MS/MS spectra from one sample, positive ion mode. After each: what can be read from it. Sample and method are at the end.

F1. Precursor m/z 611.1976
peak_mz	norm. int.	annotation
85.0294	4
129.0546	4	C6H9O3+
153.0183	14	C7H5O4+
177.0546	7	C10H9O3+
195.0291	5	C9H7O5+
263.0551	5	C13H11O6+
301.0707	9	C16H13O6+
303.0865	100	C16H15O6+
304.0897	17
Annotation: Tentatively Hesperidin, COc1ccc(C2CC(=O)c3c(O)cc(OC4OC(COC5OC(C)C(O)C(O)C5O)C(O)C(O)C4O)cc3O2)cc1O or a related isomer (C28H34O15, [M+H]+). It comes off at 4.1 min.
Chance of each structure for C28H34O15 [M+H]+: 0.52 Hesperidin, COc1ccc(C2CC(=O)c3c(O)cc(OC4OC(COC5OC(C)C(O)C(O)C5O)C(O)C(O)C4O)cc3O2)cc1O | 0.15 Neohesperidin, COc1ccc(C2CC(=O)c3c(O)cc(OC4OC(CO)C(O)C(O)C4OC4OC(C)C(O)C(O)C4O)cc3O2)cc1O | 0.33 none of these

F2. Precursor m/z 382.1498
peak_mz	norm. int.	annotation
91.0520	4
119.0500	21	C8H7O+
121.0664	35
131.0295	5
138.0902	9
147.0442	100	C9H7O2+
148.0466	13
158.0801	17	C7H12NO3+
177.0618	5
222.1131	9	C12H16NO3+
250.1042	12
278.1331	7
Annotation: Ion formula probably C18H24NO8+. It comes off at 4.1 min.

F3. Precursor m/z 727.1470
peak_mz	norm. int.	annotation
109.0285	7	C6H5O2+
127.0404	14
137.0571	6	C6H10NaO2+
145.0504	12
147.0426	25
148.0447	7
169.0258	19	C9H6NaO2+
177.0551	7	C10H9O3+
183.0217	5
195.0301	5
207.0653	9	C11H11O4+
229.0310	100	C7H10NaO7+
230.0391	7
231.0369	5
233.1191	5
289.0882	8	C10H18NaO8+
301.0666	6	C14H14NaO6+
303.0860	27	C16H15O6+
339.1244	8
360.1343	8
373.1448	5
375.0677	73	C16H16NaO9+
376.0698	13
379.0992	8	C16H20NaO9+
379.1385	10	C19H23O8+
402.1544	31
403.1595	6
Annotation: Ion formula probably C32H32NaO18+. It comes off at 4.2 min.

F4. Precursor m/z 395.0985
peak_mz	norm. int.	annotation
85.0276	4	C4H5O2+
97.0290	8	C5H5O2+
99.0449	6	C5H7O2+
109.0268	10
119.0472	15
127.0387	11	C6H7O3+
145.0304	4
147.0439	100	C9H7O2+
148.0438	10
154.0529	6
177.0540	8	C10H9O3+
193.0501	4	C10H9O4+
Annotation: Ion formula probably C18H19O10+. It comes off at 4.3 min.

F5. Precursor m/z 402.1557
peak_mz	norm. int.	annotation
116.0704	6	C5H10NO2+
117.0332	11	C8H5O+
129.0174	4	C5H5O4+
145.0278	56	C9H5O2+
146.0309	5
147.0420	9
149.0598	9	C9H9O2+
177.0545	100	C10H9O3+
178.0586	9
199.0350	8
229.0316	18
Annotation: The ion is C21H24NO7+. Class: Coumarins and derivatives. A better scan would help confirm this. It comes off at 4.3 min.

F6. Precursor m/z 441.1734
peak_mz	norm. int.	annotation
133.1009	5	C10H13+
145.0283	9	C9H5O2+
177.0554	20	C10H9O3+
261.1817	7	C15H26NaO2+
289.0555	5	C11H13O9+
337.1612	5	C16H26NaO6+
355.1714	25	C16H28NaO7+ loss of C3H2O3
356.1778	5
397.1837	90	C18H30NaO8+ loss of CO2
398.1877	23
439.2309	23
441.1732	100	C19H30NaO10+ precursor
Annotation: Ion C19H30NaO10+, likely [M+Na]+ of C19H30O10; structure open. It comes off at 4.3 min.

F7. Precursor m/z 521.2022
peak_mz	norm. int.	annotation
103.0536	7	C8H7+
131.0488	100	C9H7O+
132.0522	11
161.0589	15	C10H9O2+
163.0744	22	C10H11O2+
254.0175	6
317.0850	7	C13H17O9+
357.1005	5
501.1373	7
519.1479	54
Annotation: The ion is C26H33O11+. A better scan would help confirm this. It comes off at 4.3 min.

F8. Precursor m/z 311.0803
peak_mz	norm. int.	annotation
92.0502	14	C6H6N+
108.0452	32	C6H6NO+
127.0502	4	C5H7N2O2+
154.0613	10	C6H8N3O2+
155.0691	8
156.0111	35	C6H6NO2S+
156.0764	100	C6H10N3O2+
157.0775	7
173.0583	8
218.0250	8
245.1031	11	C12H13N4O2+ loss of H2O2S
311.0811	24	C12H15N4O4S+ precursor
Annotation: Likely Sulfadimethoxine, COc1cc(NS(=O)(=O)c2ccc(N)cc2)nc(OC)n1 (C12H14N4O4S, [M+H]+). Class: Benzene and substituted derivatives. It comes off at 4.3 min.
Chance of each structure for C12H14N4O4S [M+H]+: 0.79 Sulfadimethoxine, COc1cc(NS(=O)(=O)c2ccc(N)cc2)nc(OC)n1 | 0.09 sulphamoprine, COc1cc(OC)nc(NS(=O)(=O)c2ccc(N)cc2)n1 | 0.05 Sulfadoxine, COc1ncnc(NS(=O)(=O)c2ccc(N)cc2)c1OC | 0.07 none of these

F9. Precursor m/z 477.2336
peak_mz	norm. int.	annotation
85.0291	8	C4H5O2+
97.0298	6
99.0446	11	C5H7O2+
103.0389	42	C4H7O3+
107.0857	11	C8H11+
109.0280	9	C6H5O2+
127.0389	100	C6H7O3+
128.0428	8
135.1159	32	C10H15+
145.0491	54	C6H9O4+
153.1265	10	C10H17O+
163.0597	18	C6H11O5+
187.0601	8	C8H11O5+
201.0187	7
202.0246	4
203.0330	9	C11H7O4+
271.0817	9	C12H15O7+
287.0899	19
307.1006	8	C12H19O9+
Annotation: Ion C22H37O11+, likely [M+H]+ of C22H36O11; structure open. Class: Saccharolipids. It comes off at 4.4 min.

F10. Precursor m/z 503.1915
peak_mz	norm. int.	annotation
109.0284	7	C6H5O2+
133.0614	8
137.0593	100	C8H9O2+
138.0656	9
140.0660	6
142.0783	5
161.0586	26	C10H9O2+
162.0626	7
163.0755	8	C10H11O2+
175.0756	27	C11H11O2+
177.0530	8
187.0744	17	C12H11O2+
188.0782	5
191.0852	6	C15H11+
199.0733	14
219.0792	11	C16H11O+
231.0776	6
232.0840	5
247.0726	5
251.1075	36	C17H15O2+
252.1112	11
263.1061	7	C18H15O2+
279.0987	21
280.1000	10
291.1003	13	C19H15O3+
292.1062	15
295.1327	10	C19H19O3+
311.1255	36
312.1323	11
323.1260	9	C20H19O4+
356.1727	5
438.2203	10
440.1975	6
500.2179	68
501.0999	14
501.2253	35
Annotation: Tentatively Dehydrodiconiferyl alcohol 4-O-beta-D-glucopyranoside, COc1cc(C2Oc3c(OC)cc(C=CCO)cc3C2CO)ccc1OC1OC(CO)C(O)C(O)C1O or a related isomer (C26H32O11, [M+H-H2O]+). Class: 2-arylbenzofuran flavonoids. A better scan would help confirm this. It comes off at 4.4 min.
Chance of each structure for C26H32O11 [M+H-H2O]+: 0.59 Dehydrodiconiferyl alcohol 4-O-beta-D-glucopyranoside, COc1cc(C2Oc3c(OC)cc(C=CCO)cc3C2CO)ccc1OC1OC(CO)C(O)C(O)C1O | 0.04 COc1cc(C2Oc3c(OC)cc(C=CCOC4OC(CO)C(O)C(O)C4O)cc3C2CO)ccc1O | 0.37 none of these

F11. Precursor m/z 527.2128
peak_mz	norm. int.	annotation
93.0702	22	C7H9+
97.0279	14	C5H5O2+
105.0691	19	C8H9+
107.0857	81	C8H11+
109.0288	11	C6H5O2+
115.0399	21
119.0859	11	C9H11+
121.0657	12
123.0817	11
133.1013	37	C10H13+
135.1168	80	C10H15+
136.1203	10
137.0599	12	C8H9O2+
145.0653	9	C10H9O+
145.1005	14	C11H13+
147.1167	11	C11H15+
151.0766	18
157.1003	13	C12H13+
159.0819	11
159.1169	10	C12H15+
161.0950	11	C11H13O+
163.1103	35
173.0977	11
187.1114	14	C13H15O+
197.1329	16	C15H17+
201.1270	15	C14H17O+
215.1436	42	C15H19O+
219.1399	10
225.1280	19	C16H17O+
243.1373	100	C16H19O2+
244.1421	24
261.1486	76	C16H21O3+
262.1491	15
347.1469	22
365.1589	21	C19H25O7+
525.2359	15
Annotation: Ion formula probably C25H35O12+. It comes off at 4.6 min.

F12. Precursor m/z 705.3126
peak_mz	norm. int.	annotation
166.0863	15	C9H12NO2+
190.0480	5
204.0655	29	C11H10NO3+
273.1223	5	C15H17N2O3+
285.1230	17	C16H17N2O3+
287.1022	5	C15H15N2O4+
303.1336	22	C16H19N2O4+
304.1379	4
325.1174	35	C18H17N2O4+
326.1191	6
327.1343	4	C18H19N2O4+
357.1438	10	C19H21N2O5+
415.1520	5
432.1551	6	C24H22N3O5+
456.1543	8	C26H22N3O5+
462.1671	22
463.1695	6
474.1663	76	C26H24N3O6+
475.1719	23
476.1740	5
506.1927	12	C27H28N3O7+
585.2346	13	C32H33N4O7+
586.2343	7	C36H32N3O5+
599.2488	4	C33H35N4O7+
609.2336	10	C34H33N4O7+ loss of C3H12O3
627.2448	100	C34H35N4O8+ loss of C3H10O2
628.2480	39
629.2511	8
659.2723	14	C35H39N4O9+ loss of C2H6O
660.2748	5
Annotation: Ion C37H45N4O10+, likely [M+H]+ of C37H44N4O10; structure open. Class: Tetrapyrroles and derivatives. It comes off at 4.9 min.
Chance of each structure for C37H44N4O10 [M+H]+: 0.11 COC(=O)C1C(=O)c2c([nH]c(Cc3[nH]c(C=O)c(C)c3CCO)c2C)C1c1[nH]c(CC2NC(=O)C(CCOC(C)=O)=C2C)c(C)c1CCC(=O)O (in silico) | 0.89 none of these

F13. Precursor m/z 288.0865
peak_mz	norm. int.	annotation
201.0556	3
216.0656	3	C12H10NO3+ loss of C3H4O2
230.0433	6
245.0675	9	C13H11NO4+•
273.0635	75	C14H11NO5+•
274.0668	13
288.0855	100	C15H14NO5+ precursor
Annotation: Tentatively Isopimpinellin, COc1c2ccoc2c(OC)c2oc(=O)ccc12 or a related isomer (C13H10O5, [M+CH3CN+H]+). This ion alone may not settle the call. It comes off at 5.2 min.

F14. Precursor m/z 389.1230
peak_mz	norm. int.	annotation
359.0768	100	C18H15O8+ loss of C2H6
360.0811	19
373.0942	10
374.0959	8
389.1241	45	C20H21O8+ precursor
Annotation: Tentatively COc1ccc(-c2oc3c(OC)c(OC)cc(OC)c3c(=O)c2O)cc1OC or a related isomer (C20H20O8, [M+H]+). It comes off at 5.6 min.
Chance of each structure for C20H20O8 [M+H]+: 0.24 COc1ccc(-c2oc3c(OC)c(OC)cc(OC)c3c(=O)c2O)cc1OC | 0.15 5-Hydroxy-3,7,8,3',4'-pentamethoxyflavone, COc1ccc(-c2oc3c(OC)c(OC)cc(O)c3c(=O)c2OC)cc1OC | 0.61 none of these

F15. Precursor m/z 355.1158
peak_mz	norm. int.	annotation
147.0439	4	C9H7O2+
175.0388	12	C10H7O3+
203.0345	16	C11H7O4+
215.0335	18	C12H7O4+
218.0227	18
230.0175	19	C10H7NaO5+•
231.0284	96	C12H7O5+
232.0326	22
233.0442	46	C12H9O5+
234.0477	6
245.0412	6	C11H10NaO5+
328.9884	6
329.0644	100
344.0899	9
Annotation: Ion C18H20NaO6+, likely [M+Na]+ of C18H20O6; structure open. This ion alone may not settle the call. It comes off at 5.9 min.

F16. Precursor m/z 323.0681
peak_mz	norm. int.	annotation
147.0441	12	C9H7O2+
159.0433	5	C10H7O2+
203.0335	100	C11H7O4+
204.0366	11
287.0908	9	C16H15O5+ loss of HCl
323.0679	8	C16H16ClO5+ precursor
Annotation: Tentatively CC(C)(Cl)C(O)COc1c2ccoc2cc2oc(=O)ccc12 (C16H15ClO5, [M+H]+). Class: Coumarins and derivatives. It comes off at 5.9 min.
Chance of each structure for C16H15ClO5 [M+H]+: 0.56 CC(C)(Cl)C(O)COc1c2ccoc2cc2oc(=O)ccc12 | 0.03 CC(C)(Cl)C(O)COc1coc2cc3oc(=O)ccc3cc12 (in silico) | 0.41 none of these

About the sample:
Source given for the study: food metagenome
Instrument: maXis
Material: food and beverage
Extract: ethanol
Method: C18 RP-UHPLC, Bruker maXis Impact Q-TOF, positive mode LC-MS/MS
Project: Global Foodomics dataset 3500
Repository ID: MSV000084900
